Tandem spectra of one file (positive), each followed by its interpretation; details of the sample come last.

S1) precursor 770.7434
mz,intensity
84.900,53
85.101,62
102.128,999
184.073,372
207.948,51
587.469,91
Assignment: Not annotated. Eluted at 347 s. CE 23.

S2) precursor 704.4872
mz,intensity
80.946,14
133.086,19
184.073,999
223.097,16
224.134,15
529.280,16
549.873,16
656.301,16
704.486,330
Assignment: Ion formula probably C37H71NO9P+. A better scan would help confirm this. Confidence 0.72. Eluted at 330 s. CE 23.
Peak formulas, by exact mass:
704.486 = precursor
184.073 = C5H15NO4P+

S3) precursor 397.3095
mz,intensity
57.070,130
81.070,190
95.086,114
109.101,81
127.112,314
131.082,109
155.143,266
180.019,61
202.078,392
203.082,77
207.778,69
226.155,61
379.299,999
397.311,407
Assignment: Ranked ion formulas (unconfirmed): C27H41O2+ (score 0.93, explains 68%). If C27H41O2+: peaks explained: 379.299 C27H39O+, 155.143 C10H19O+, 127.112 C8H15O+, 109.101 C8H13+, 95.086 C7H11+, 81.070 C6H9+, 57.070 C4H9+. Precursor loses H2O to 379.299. The spectrum may be mixed. Eluted at 348 s. CE 23.

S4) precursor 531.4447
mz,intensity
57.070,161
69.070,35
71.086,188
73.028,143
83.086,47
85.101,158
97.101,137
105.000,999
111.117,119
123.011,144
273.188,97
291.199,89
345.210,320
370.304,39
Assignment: Ion formula C30H60NO6+; adduct and structure open. What was isolated is the M+1 isotope of that ion. The spectrum may be mixed. Eluted at 406 s. CE 23.

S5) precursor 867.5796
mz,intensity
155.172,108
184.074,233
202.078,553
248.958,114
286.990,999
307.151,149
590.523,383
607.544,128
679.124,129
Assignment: Ion formula C46H84NaO13+; adduct and structure open. Another ion of the same compound would help confirm this. Confidence 0.96. Eluted at 389 s. CE 23.
Peak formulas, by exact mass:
607.544 = C40H72NaO2+
307.151 = C15H24NaO5+
202.078 = C16H10+•
184.074 = C9H12O4+•

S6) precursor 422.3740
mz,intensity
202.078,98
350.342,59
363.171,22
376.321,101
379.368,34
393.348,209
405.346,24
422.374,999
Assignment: Ion formula probably C25H48N3O2+. Confidence 0.77. Eluted at 360 s. CE 23.
Peak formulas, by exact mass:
422.374 = precursor
405.346 = C25H45N2O2+ loss of NH3
393.348 = C24H45N2O2+ loss of CH3N
379.368 = C24H47N2O+ loss of HNCO
376.321 = C24H42NO2+ loss of CH6N2
350.342 = C23H44NO+ loss of C2H4N2O

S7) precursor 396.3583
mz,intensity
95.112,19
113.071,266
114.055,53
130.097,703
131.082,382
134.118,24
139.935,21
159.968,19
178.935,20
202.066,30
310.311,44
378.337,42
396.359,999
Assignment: Ion C23H46N3O2+, likely [M+H]+ of C23H45N3O2; structure open. Confidence 0.84. Eluted at 322 s. CE 23.
Peak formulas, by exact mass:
396.359 = precursor
131.082 = C5H11N2O2+
130.097 = C5H12N3O+
114.055 = C5H8NO2+
113.071 = C5H9N2O+
Structure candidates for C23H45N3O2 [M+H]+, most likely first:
CCCCCCCCCCCCCCCCCC(=O)NCCN1CCNC1=O (in silico), p=0.20
not listed, p=0.80

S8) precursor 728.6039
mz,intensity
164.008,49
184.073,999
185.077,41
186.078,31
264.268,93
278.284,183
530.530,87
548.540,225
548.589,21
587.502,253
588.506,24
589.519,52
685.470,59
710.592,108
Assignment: Precursor loses H2O to 710.592, C6H12O6 to 548.540. Eluted at 439 s. CE 23.

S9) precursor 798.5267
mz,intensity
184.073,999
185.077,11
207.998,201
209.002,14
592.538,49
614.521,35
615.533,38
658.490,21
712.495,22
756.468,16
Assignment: Ion formula C41H78NNaO10P+; adduct and structure open. Class: Glycerophospholipids. A better scan would help confirm this. Confidence 0.94. Eluted at 422 s. CE 23.
Peak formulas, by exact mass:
207.998 = C3H8NNaO6P+

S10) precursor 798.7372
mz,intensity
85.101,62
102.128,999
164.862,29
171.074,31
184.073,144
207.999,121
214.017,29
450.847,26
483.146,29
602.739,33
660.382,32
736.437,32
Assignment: Unknown. Eluted at 345 s. CE 23.

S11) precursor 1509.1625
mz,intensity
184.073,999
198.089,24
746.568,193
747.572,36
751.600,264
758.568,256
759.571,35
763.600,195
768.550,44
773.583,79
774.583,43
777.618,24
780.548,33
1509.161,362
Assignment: Probably PC 33:1, C41H80NO8P, as [2M+NH4]+. Another ion of the same compound would help confirm this. Confidence 0.78. Eluted at 438 s. CE 23.
Peak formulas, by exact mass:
1509.161 = precursor
184.073 = C5H15NO4P+

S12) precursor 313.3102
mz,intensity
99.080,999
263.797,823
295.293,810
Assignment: Ion formula probably C20H41O2+. The spectrum may be mixed. Eluted at 348 s. CE 23.

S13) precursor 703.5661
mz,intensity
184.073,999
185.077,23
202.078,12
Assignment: Tentatively the lipid SM 34:2;O2 (C39H77N2O6P, [M+H]+). What was isolated is the M+2 isotope of that ion. Confidence 0.68. Eluted at 391 s. CE 23.

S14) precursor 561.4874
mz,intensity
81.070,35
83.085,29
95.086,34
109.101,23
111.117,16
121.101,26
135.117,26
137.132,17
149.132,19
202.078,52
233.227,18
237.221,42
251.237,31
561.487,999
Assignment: Ion formula C36H65O4+; adduct and structure open. Confidence 0.91. Eluted at 372 s. CE 23.
Peak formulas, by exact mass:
561.487 = precursor
251.237 = C17H31O+
237.221 = C16H29O+
233.227 = C17H29+
149.132 = C11H17+
137.132 = C10H17+
135.117 = C10H15+
121.101 = C9H13+
111.117 = C8H15+
109.101 = C8H13+
95.086 = C7H11+
83.085 = C6H11+
81.070 = C6H9+

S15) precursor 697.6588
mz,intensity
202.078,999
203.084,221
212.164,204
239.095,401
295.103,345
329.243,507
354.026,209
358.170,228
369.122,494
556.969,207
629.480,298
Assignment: Ion formula probably C44H86N2NaO2+. Another ion of the same compound would help confirm this. Eluted at 366 s. CE 23.

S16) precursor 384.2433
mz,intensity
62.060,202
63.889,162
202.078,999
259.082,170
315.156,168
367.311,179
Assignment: Ranked ion formulas (unconfirmed): C19H40Cl2NO2+ (score 0.13, explains 47%). Eluted at 377 s. CE 23.

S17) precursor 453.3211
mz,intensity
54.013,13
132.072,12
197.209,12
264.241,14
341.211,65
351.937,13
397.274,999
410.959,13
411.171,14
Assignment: Ranked ion formulas (unconfirmed): C26H45O6+ (score 0.58, explains 49%). Top candidate: [M+H]+ of C26H44O6. The spectrum may be mixed. Eluted at 329 s. CE 23.

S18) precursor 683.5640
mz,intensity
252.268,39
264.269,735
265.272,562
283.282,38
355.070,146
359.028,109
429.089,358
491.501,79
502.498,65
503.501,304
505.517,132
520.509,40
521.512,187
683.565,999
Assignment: Ion formula C40H76NO7+; adduct and structure open. What was isolated is the M+1 isotope of that ion. The spectrum may be mixed. Eluted at 410 s. CE 23.

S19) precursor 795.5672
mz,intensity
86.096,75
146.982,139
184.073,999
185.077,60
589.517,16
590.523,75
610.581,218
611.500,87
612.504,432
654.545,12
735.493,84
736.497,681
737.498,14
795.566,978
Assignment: Ion formula probably C44H80N2O8P+. Another ion of the same compound would help confirm this. Confidence 0.82. Eluted at 442 s. CE 23.
Peak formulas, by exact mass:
795.566 = precursor
184.073 = C5H15NO4P+
86.096 = C5H12N+

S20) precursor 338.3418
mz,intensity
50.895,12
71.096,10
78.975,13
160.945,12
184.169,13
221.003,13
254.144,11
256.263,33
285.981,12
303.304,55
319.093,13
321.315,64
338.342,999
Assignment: Ion C22H44NO+, likely [M+H]+ of C22H43NO; structure open. Confidence 0.87. Eluted at 333 s. CE 23.
Peak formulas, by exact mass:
338.342 = precursor
321.315 = C22H41O+ loss of NH3
303.304 = C22H39+ loss of H2O + NH3
256.263 = C16H34NO+ loss of C6H10
184.169 = C11H22NO+

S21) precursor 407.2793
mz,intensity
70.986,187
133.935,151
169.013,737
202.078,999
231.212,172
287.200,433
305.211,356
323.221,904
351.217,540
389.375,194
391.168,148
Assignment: Ion formula probably C24H39O5+. Confidence 0.73. Eluted at 353 s. CE 23.
Peak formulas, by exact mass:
351.217 = C20H31O5+ loss of C4H8
323.221 = C19H31O4+ loss of C5H8O
305.211 = C19H29O3+
287.200 = C19H27O2+
169.013 = C7H5O5+

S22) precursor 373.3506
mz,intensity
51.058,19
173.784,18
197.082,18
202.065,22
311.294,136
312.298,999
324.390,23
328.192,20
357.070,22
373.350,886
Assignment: Ion formula C22H46NO3+; adduct and structure open. What was isolated is the M+1 isotope of that ion. Eluted at 327 s. CE 23.

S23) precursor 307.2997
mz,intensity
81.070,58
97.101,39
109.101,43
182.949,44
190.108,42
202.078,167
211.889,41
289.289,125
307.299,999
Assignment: Precursor loses H2O to 289.289. Eluted at 351 s. CE 23.

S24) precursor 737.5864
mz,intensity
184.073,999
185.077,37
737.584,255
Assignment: Tentatively the lipid PC O-32:0;O (C40H82NO8P, [M+H]+). What was isolated is the M+1 isotope of that ion. Confidence 0.62. Eluted at 417 s. CE 23.

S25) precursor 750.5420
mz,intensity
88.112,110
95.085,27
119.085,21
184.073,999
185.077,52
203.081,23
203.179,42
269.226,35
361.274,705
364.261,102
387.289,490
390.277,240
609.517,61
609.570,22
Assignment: Ion formula C43H77NO7P+; adduct and structure open. Class: Glycerophospholipids. A better scan would help confirm this. Confidence 0.92. Eluted at 450 s. CE 23.
Peak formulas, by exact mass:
390.277 = C20H41NO4P+
387.289 = C25H39O3+
364.261 = C18H39NO4P+
361.274 = C23H37O3+
203.179 = C15H23+
184.073 = C5H15NO4P+
88.112 = C5H14N+

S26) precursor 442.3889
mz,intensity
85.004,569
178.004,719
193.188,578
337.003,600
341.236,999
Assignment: Ion formula probably C26H52NO4+. Eluted at 336 s. CE 23.

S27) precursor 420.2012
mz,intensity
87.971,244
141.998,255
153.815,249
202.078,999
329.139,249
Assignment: Ranked ion formulas (unconfirmed): C22H30NO7+ (score 0.44, explains 67%). Precursor loses C3H9NO2 to 329.139. Eluted at 353 s. CE 23.

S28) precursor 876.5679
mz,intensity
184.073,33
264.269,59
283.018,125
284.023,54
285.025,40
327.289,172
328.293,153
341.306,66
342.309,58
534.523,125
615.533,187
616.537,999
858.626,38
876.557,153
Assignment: Ion formula probably C46H84O13P+. What was isolated is the M+1 isotope of that ion. Eluted at 409 s. CE 23.

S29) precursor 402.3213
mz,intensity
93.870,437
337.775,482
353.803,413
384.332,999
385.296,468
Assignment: Ion formula probably C22H44NO5+. Eluted at 344 s. CE 23.

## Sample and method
Species: Homo sapiens
MS platform: Thermo Orbitrap Exploris 240
Study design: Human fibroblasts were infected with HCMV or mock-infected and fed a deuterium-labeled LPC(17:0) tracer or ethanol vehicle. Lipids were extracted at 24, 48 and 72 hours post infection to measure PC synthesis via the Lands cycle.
Material: cultured fibroblast cells
Time: 72 hours post infection
Treatment: HCMV infection (TB40/E-GFP)
Strain: HFF-hTERT fibroblasts
Data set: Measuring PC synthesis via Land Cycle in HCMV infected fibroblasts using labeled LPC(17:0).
